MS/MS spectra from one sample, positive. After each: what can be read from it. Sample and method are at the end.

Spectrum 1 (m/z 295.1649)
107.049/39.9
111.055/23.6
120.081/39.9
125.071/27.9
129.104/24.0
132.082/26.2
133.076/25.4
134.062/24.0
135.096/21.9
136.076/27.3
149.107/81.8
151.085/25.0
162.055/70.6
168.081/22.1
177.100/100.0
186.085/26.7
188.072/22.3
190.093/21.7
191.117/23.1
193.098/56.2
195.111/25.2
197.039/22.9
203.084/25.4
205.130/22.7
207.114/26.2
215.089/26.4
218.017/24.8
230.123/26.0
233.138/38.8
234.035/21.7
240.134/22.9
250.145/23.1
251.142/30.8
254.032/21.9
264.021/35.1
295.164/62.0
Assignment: Ion formula probably C15H23N2O4+. This scan alone may not settle the call. It comes off at 0.8 min.
Assigned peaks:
- 295.164 C15H23N2O4+ precursor
- 250.145 C14H20NO3+ loss of CH3NO
- 207.114 C11H15N2O2+ loss of C4H8O2
- 195.111 C10H15N2O2+
- 193.098 C10H13N2O2+
- 191.117 C11H15N2O+
- 177.100 C10H13N2O+
- 168.081 C12H10N+
- 162.055 C9H8NO2+
- 151.085 C8H11N2O+
- 149.107 C9H13N2+
- 136.076 C8H10NO+
- 133.076 C8H9N2+
- 132.082 C9H10N+
- 125.071 C6H9N2O+
- 120.081 C8H10N+
- 111.055 C5H7N2O+
- 107.049 C7H7O+

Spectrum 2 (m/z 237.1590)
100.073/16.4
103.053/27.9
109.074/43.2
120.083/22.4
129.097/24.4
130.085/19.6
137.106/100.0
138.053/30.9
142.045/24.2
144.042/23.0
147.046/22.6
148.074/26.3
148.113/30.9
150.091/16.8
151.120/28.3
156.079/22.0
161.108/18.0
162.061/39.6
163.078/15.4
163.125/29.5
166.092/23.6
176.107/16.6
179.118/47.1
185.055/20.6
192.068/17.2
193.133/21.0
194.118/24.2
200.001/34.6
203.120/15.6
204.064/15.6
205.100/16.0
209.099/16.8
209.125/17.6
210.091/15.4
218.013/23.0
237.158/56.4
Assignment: Ion formula probably C13H21N2O2+. This scan alone may not settle the call. Much of the strong signal is not assigned to this ion. It comes off at 0.8 min.

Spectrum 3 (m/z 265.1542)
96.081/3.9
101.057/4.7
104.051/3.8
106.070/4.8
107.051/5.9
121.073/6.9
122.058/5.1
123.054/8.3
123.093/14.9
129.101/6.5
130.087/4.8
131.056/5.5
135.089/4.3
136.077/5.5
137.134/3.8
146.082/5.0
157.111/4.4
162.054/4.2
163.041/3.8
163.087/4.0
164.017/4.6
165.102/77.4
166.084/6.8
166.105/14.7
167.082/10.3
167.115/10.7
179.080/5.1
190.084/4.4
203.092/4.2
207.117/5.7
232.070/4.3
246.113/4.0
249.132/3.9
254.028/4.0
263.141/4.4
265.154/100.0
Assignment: Ion formula probably C14H21N2O3+. This scan alone may not settle the call. It comes off at 0.7 min.
Assigned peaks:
- 265.154 C14H21N2O3+ precursor
- 179.080 C9H11N2O2+ loss of C5H10O
- 167.082 C8H11N2O2+ loss of C6H10O
- 165.102 C9H13N2O+
- 163.087 C9H11N2O+
- 162.054 C9H8NO2+
- 146.082 C6H12NO3+
- 130.087 C6H12NO2+
- 129.101 C6H13N2O+
- 123.093 C7H11N2+
- 123.054 C6H7N2O+
- 96.081 C6H10N+

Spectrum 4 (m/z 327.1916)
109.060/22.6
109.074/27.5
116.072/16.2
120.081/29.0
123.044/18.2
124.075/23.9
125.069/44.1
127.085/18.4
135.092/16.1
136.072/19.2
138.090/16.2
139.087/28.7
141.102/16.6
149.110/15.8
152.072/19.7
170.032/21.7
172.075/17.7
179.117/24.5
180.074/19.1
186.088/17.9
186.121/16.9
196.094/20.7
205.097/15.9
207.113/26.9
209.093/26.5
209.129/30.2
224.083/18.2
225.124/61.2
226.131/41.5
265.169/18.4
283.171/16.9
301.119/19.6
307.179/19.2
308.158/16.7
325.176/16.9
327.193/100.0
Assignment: Ion formula probably C16H27N2O5+. The call may need more than this one scan. It comes off at 1.0 min.
Assigned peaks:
- 327.193 C16H27N2O5+ precursor
- 225.124 C11H17N2O3+
- 209.129 C11H17N2O2+
- 209.093 C10H13N2O3+
- 207.113 C11H15N2O2+
- 179.117 C10H15N2O+
- 172.075 C11H10NO+
- 141.102 C7H13N2O+
- 139.087 C7H11N2O+
- 138.090 C8H12NO+
- 135.092 C8H11N2+
- 127.085 C6H11N2O+
- 124.075 C7H10NO+
- 123.044 C7H7O2+
- 120.081 C8H10N+
- 116.072 C5H10NO2+
- 109.060 C2H9N2O3+

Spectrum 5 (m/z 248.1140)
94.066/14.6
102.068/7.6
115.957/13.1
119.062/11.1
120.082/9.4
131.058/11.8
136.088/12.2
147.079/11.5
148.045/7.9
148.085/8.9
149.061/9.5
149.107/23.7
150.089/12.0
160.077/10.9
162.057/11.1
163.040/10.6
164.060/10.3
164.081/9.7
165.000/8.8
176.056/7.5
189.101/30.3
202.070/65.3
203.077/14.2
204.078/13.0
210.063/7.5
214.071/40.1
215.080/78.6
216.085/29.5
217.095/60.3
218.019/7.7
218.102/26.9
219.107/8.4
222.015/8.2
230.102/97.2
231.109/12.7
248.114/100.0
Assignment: Ion C11H14N5O2+, likely [M+H]+ of C11H13N5O2; structure open. This scan alone may not settle the call. It comes off at 0.9 min.
Chance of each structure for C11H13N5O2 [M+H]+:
- CC(CO)c1cn2c3nc[nH]c3c(=O)n(C)c2n1 (in silico) 0.12
- something else 0.88
Assigned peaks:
- 248.114 C11H14N5O2+ precursor
- 230.102 C11H12N5O+ loss of H2O
- 218.102 C10H12N5O+ loss of CH2O
- 214.071 C10H8N5O+ loss of CH6O
- 204.078 C10H10N3O2+ loss of CH4N2
- 202.070 C9H8N5O+ loss of C2H6O
- 176.056 C7H6N5O+ loss of C4H8O
- 164.081 C8H10N3O+ loss of C3H4N2O
- 149.107 C9H13N2+ loss of C2HN3O2
- 136.088 C7H10N3+
- 94.066 C6H8N+

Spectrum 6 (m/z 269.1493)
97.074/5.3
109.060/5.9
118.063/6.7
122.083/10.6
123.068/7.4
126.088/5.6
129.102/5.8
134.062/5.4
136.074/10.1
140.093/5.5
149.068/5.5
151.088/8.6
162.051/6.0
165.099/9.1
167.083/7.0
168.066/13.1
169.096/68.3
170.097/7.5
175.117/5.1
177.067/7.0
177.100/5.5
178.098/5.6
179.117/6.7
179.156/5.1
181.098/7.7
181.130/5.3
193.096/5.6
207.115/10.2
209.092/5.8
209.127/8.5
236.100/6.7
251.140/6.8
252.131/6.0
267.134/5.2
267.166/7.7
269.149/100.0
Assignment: Precursor loses C2H4O2 to 209.127. Formula candidates: C13H21N2O4+ (65% of fragment height). If right, neutral C13H20N2O4, [M+H]+. Under C13H21N2O4+: fragment formulas: 251.140 C13H19N2O3+, 209.127 C11H17N2O2+, 209.092 C10H13N2O3+, 193.096 C10H13N2O2+, 181.098 C9H13N2O2+, 179.117 C10H15N2O+, 177.100 C10H13N2O+, 169.096 C8H13N2O2+, 168.066 C8H10NO3+, 129.102 C6H13N2O+, 109.060 C2H9N2O3+. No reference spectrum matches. It comes off at 0.6 min.

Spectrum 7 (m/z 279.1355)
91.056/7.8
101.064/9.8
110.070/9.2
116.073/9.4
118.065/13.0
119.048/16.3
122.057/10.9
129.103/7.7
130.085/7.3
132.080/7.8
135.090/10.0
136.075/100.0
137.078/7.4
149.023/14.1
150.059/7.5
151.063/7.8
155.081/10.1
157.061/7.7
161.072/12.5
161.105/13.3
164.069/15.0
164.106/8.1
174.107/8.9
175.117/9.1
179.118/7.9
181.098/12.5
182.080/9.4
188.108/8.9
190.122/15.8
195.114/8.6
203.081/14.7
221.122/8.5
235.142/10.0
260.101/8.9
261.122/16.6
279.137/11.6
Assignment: Ion C14H19N2O4+, likely [M+H]+ of C14H18N2O4; structure open. Likely class: Carboxylic acids and derivatives. This scan alone may not settle the call. It comes off at 0.8 min.
Assigned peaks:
- 279.137 C14H19N2O4+ precursor
- 261.122 C14H17N2O3+ loss of H2O
- 235.142 C13H19N2O2+ loss of CO2
- 203.081 C11H11N2O2+ loss of C3H8O2
- 195.114 C10H15N2O2+ loss of C4H4O2
- 190.122 C12H16NO+ loss of C2H3NO3
- 188.108 C12H14NO+ loss of C2H5NO3
- 182.080 C9H12NO3+ loss of C5H7NO
- 181.098 C9H13N2O2+ loss of C5H6O2
- 179.118 C10H15N2O+
- 164.106 C10H14NO+
- 164.069 C9H10NO2+
- 161.072 C9H9N2O+
- 157.061 C6H9N2O3+
- 155.081 C7H11N2O2+
- 149.023 C8H5O3+
- 136.075 C8H10NO+
- 135.090 C8H11N2+
- 132.080 C9H10N+
- 130.085 C6H12NO2+
- 129.103 C6H13N2O+
- 119.048 C8H7O+
- 118.065 C8H8N+

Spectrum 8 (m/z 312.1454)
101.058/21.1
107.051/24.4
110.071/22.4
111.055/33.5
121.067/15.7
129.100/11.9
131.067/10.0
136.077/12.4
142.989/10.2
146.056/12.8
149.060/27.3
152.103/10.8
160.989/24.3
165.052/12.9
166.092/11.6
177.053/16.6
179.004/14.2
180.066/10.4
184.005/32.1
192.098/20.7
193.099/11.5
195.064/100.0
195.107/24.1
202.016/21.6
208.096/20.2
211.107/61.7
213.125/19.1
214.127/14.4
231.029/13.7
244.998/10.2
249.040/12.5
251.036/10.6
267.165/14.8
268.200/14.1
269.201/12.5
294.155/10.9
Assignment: Ion formula probably C15H22NO6+. Much of the strong signal is not assigned to this ion. It comes off at 1.2 min.

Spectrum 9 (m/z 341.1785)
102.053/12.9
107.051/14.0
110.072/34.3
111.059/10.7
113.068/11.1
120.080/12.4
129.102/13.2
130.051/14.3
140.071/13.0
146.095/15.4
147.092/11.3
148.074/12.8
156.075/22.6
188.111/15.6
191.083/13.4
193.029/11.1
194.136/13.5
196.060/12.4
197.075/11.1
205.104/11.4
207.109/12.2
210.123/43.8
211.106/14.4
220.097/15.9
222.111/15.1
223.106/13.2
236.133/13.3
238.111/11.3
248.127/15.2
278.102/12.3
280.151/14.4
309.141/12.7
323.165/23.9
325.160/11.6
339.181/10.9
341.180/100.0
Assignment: Precursor loses H2O to 323.165. No formula scored well. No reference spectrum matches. It comes off at 0.9 min.

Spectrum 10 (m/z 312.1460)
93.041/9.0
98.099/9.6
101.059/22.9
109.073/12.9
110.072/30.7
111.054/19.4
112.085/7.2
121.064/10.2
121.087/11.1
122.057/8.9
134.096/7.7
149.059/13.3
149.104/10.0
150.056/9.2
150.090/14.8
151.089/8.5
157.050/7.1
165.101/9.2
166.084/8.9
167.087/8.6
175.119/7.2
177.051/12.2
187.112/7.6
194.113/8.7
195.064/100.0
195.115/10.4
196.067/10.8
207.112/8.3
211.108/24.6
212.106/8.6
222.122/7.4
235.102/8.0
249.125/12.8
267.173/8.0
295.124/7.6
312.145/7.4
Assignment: Ion formula probably C15H22NO6+. This scan alone may not settle the call. It comes off at 1.0 min.
Assigned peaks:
- 312.145 C15H22NO6+ precursor
- 212.106 C14H14NO+
- 195.064 C10H11O4+
- 187.112 C13H15O+
- 157.050 C7H9O4+
- 150.090 C9H12NO+
- 150.056 C8H8NO2+
- 149.059 C9H9O2+
- 134.096 C9H12N+
- 121.064 C8H9O+
- 101.059 C5H9O2+

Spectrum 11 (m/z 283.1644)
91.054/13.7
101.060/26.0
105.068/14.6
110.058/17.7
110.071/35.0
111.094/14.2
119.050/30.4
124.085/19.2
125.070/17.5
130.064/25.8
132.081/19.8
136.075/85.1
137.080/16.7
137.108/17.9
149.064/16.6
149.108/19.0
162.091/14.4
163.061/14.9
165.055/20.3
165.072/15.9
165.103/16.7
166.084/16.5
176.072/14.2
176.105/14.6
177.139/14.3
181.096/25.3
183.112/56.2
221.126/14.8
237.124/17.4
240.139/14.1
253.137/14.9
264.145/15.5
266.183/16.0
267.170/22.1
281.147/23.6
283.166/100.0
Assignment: Precursor loses C2H6O to 237.124, C6H10O4 to 137.108. Low-mass fragments fit 137.108 C8H13N2+, 132.081 C9H10N+, 91.054 C7H7+. Often a marker: 91.054 (benzyl or tropylium); isomers are possible. Formula candidates: C14H23N2O4+ (87% of fragment height). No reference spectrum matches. It comes off at 0.7 min.

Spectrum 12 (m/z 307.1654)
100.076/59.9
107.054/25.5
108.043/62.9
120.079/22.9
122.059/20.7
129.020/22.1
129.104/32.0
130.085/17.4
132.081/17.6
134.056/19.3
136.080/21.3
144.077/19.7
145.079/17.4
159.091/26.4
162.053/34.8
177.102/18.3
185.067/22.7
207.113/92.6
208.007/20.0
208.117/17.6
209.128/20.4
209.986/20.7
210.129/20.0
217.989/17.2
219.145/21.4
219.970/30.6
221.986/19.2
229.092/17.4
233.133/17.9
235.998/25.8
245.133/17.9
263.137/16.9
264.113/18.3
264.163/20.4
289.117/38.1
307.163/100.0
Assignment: Low-mass fragments fit 132.081 C9H10N+. Formula candidates: C16H23N2O4+ (53% of fragment height). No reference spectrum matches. It comes off at 0.8 min.

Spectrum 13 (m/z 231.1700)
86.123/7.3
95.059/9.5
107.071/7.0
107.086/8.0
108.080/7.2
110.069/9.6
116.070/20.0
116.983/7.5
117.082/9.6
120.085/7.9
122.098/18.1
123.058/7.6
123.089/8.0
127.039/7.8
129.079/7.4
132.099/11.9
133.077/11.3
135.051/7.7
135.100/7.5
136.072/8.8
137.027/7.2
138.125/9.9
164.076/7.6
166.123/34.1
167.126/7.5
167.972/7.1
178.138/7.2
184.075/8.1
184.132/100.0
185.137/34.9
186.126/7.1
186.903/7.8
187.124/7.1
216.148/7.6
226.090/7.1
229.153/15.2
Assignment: Ion formula probably C11H23N2O3+. This scan alone may not settle the call. It comes off at 0.9 min.
Assigned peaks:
- 184.132 C10H18NO2+ loss of CH5NO
- 166.123 C10H16NO+ loss of CH7NO2
- 135.100 C6H15O3+ loss of C5H8N2
- 133.077 C8H9N2+ loss of C3H14O3
- 127.039 C6H7O3+
- 122.098 C8H12N+
- 116.070 C5H10NO2+
- 108.080 C7H10N+
- 107.086 C8H11+
- 107.071 C4H11O3+
- 95.059 C5H7N2+

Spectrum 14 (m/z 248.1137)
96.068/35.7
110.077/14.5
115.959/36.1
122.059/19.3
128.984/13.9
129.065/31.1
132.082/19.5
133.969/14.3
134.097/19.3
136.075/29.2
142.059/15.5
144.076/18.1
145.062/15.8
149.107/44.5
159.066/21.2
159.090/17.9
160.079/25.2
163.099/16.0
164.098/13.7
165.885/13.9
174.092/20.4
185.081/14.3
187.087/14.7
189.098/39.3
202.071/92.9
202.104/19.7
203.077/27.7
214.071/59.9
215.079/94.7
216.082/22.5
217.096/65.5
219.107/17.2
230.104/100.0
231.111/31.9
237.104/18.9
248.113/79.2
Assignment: Ion C11H14N5O2+, likely [M+H]+ of C11H13N5O2; structure open. This scan alone may not settle the call. It comes off at 1.0 min.
Chance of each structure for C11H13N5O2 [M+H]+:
- CC(CO)c1cn2c3nc[nH]c3c(=O)n(C)c2n1 (in silico) 0.12
- something else 0.88
Assigned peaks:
- 248.113 C11H14N5O2+ precursor
- 230.104 C11H12N5O+ loss of H2O
- 214.071 C10H8N5O+ loss of CH6O
- 202.071 C9H8N5O+ loss of C2H6O
- 185.081 C10H9N4+ loss of CH5NO2
- 159.090 C10H11N2+ loss of CH3N3O2
- 159.066 C8H7N4+ loss of C3H7NO2
- 149.107 C9H13N2+ loss of C2HN3O2
- 144.076 C5H10N3O2+
- 136.075 C8H10NO+
- 134.097 C9H12N+
- 129.065 C5H9N2O2+
- 122.059 C7H8NO+

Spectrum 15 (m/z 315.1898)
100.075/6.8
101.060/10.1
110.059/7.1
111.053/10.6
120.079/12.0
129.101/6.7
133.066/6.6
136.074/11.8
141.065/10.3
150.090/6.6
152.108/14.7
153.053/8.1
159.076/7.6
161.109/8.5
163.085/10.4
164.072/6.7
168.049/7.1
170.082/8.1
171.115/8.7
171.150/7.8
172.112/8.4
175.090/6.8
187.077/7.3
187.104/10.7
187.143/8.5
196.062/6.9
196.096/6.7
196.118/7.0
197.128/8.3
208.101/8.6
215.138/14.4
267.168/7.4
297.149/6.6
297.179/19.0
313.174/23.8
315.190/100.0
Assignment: Precursor loses H2O to 297.179. Formula candidates: C15H27N2O5+ (72% of fragment height). If right, neutral C15H26N2O5, [M+H]+. Under C15H27N2O5+: peaks explained: 297.179 C15H25N2O4+, 267.168 C14H23N2O3+, 215.138 C10H19N2O3+, 197.128 C10H17N2O2+, 196.118 C7H18NO5+, 196.096 C10H14NO3+, 187.143 C9H19N2O2+, 172.112 C12H14N+, 171.150 C9H19N2O+, 170.082 C8H12NO3+, 164.072 C9H10NO2+, 163.085 C9H11N2O+, 159.076 C6H11N2O3+, 152.108 C9H14NO+, 150.090 C9H12NO+, 141.065 C6H9N2O2+, 136.074 C8H10NO+, 133.066 C9H9O+, 129.101 C6H13N2O+, 120.079 C8H10N+, 110.059 C6H8NO+, 101.060 C5H9O2+, 100.075 C5H10NO+. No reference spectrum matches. It comes off at 0.9 min.

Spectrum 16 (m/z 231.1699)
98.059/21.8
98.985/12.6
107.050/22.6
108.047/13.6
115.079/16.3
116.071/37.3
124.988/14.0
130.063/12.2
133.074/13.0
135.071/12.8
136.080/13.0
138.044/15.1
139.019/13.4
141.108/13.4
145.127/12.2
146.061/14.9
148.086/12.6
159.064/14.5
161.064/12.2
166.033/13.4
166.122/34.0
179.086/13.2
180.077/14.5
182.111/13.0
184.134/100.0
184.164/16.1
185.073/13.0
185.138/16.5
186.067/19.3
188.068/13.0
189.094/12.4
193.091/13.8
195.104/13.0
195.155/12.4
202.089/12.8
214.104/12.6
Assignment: Low-mass fragments fit 116.071 C5H10NO2+. Formula candidates: C11H23N2O3+ (35% of fragment height). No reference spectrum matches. It comes off at 1.0 min.

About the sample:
Listed for the study as a whole: Homo sapiens, Rattus norvegicus
Mass spectrometer: maXis
Preparation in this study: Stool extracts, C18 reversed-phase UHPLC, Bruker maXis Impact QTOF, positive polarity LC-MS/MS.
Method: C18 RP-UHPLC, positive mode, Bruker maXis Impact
Material: stool
Title: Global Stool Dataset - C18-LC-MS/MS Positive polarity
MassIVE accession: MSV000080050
